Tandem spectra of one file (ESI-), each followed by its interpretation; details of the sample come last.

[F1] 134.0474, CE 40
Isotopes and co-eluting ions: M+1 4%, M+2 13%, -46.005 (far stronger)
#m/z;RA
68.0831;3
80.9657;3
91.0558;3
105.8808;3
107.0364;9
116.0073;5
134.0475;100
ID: The ion is C5H4N5-. Elutes at 17.5 min.

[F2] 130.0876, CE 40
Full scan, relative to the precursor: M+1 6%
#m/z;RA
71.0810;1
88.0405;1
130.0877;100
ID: Likely formula C6H13NO2 ([M-H]-, ion C6H12NO2-). This scan alone may not settle the call. (p = 0.82). Elutes at 17.5 min.
Fragment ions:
- 88.0405 C3H6NO2- (loss of C3H6)
- 130.0877 C6H12NO2- precursor

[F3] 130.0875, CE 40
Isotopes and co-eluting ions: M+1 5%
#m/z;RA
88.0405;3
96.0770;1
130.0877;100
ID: Likely formula C6H13NO2 ([M-H]-, ion C6H12NO2-). This scan alone may not settle the call. (p = 0.83). Elutes at 17.7 min.
Fragment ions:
- 88.0405 C3H6NO2- (loss of C3H6)
- 130.0877 C6H12NO2- precursor
Structure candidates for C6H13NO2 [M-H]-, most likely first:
- 27% Isoleucine, CCC(C)C(N)C(=O)O
- 3% 2-[methyl(propan-2-yl)amino]acetic acid, CC(C)N(C)CC(=O)O
- 70% none of these

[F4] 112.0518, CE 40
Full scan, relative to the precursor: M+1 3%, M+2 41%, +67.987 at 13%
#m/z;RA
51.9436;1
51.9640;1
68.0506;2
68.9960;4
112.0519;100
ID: Likely formula C4H7N3O ([M-H]-, ion C4H6N3O-). Elutes at 17.7 min.

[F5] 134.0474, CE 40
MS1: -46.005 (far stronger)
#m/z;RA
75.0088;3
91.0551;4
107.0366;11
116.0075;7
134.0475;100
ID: The ion is C5H4N5-. Elutes at 17.7 min.

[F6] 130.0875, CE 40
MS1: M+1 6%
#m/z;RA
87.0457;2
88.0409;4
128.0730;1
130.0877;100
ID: Likely formula C6H13NO2 ([M-H]-, ion C6H12NO2-). (p = 0.88). Elutes at 18.0 min.
Fragment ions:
- 87.0457 C4H7O2- (loss of C2H5N)
- 88.0409 C3H6NO2- (loss of C3H6)
- 130.0877 C6H12NO2- precursor

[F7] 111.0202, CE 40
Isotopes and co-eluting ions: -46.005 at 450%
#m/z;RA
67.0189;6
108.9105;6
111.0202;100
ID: The ion is C4H3N2O2-. This scan alone may not settle the call. Elutes at 18.1 min.

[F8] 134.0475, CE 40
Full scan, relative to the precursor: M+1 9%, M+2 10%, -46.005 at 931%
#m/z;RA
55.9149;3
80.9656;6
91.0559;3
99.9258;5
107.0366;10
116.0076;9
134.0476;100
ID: The ion is C5H4N5-. This scan alone may not settle the call. Elutes at 18.2 min.

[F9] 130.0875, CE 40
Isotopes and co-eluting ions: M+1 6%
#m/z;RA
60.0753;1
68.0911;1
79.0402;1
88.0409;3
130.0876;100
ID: Likely formula C6H13NO2 ([M-H]-, ion C6H12NO2-). Elutes at 18.2 min.

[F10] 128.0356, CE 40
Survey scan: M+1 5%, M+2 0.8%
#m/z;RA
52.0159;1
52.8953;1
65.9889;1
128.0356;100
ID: The ion is C5H6NO3-. Elutes at 18.3 min.

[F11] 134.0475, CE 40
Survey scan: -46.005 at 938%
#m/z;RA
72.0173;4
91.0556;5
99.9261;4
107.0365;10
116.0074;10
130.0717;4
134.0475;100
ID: The ion is C5H4N5-. Elutes at 18.4 min.

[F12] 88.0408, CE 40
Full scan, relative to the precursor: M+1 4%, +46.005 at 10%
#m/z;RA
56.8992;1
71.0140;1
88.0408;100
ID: [M-H]- of C3H7NO2, probably Alanine, CC(N)C(=O)O. Class: Carboxylic acids and derivatives. This scan alone may not settle the call. (p = 0.77). Elutes at 18.5 min.
Fragment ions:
- 71.0140 C3H3O2- (loss of NH3)
- 88.0408 C3H6NO2- precursor
Structure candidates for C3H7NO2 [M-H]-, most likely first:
- 77% Alanine, CC(N)C(=O)O
- 5% beta-Alanine, NCCC(=O)O
- 18% none of these

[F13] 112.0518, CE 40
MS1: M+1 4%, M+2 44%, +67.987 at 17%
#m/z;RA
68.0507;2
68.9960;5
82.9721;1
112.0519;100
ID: Likely formula C4H7N3O ([M-H]-, ion C4H6N3O-). Elutes at 18.5 min.

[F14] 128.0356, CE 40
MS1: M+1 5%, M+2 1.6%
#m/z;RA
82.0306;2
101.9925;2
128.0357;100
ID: The ion is C5H6NO3-. This scan alone may not settle the call. (p = 0.98). Elutes at 18.7 min.
Fragment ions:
- 82.0306 C4H4NO- (loss of CH2O2)
- 128.0357 C5H6NO3- precursor

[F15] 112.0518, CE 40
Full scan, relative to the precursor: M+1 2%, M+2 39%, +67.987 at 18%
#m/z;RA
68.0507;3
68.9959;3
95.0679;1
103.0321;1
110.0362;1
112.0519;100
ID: Likely formula C4H7N3O ([M-H]-, ion C4H6N3O-). Elutes at 18.7 min.

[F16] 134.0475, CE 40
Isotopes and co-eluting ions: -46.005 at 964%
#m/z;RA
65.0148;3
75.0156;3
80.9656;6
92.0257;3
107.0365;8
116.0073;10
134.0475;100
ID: The ion is C5H4N5-. Elutes at 18.8 min.

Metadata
Sample origin: Mus musculus
Acquired on: Thermo Q Exactive Plus Orbitrap
Genotype: wild type
Dose: 20 ng/mL
Time: 16 hours
Material: bone marrow-derived macrophages
Treatment: IL-4
This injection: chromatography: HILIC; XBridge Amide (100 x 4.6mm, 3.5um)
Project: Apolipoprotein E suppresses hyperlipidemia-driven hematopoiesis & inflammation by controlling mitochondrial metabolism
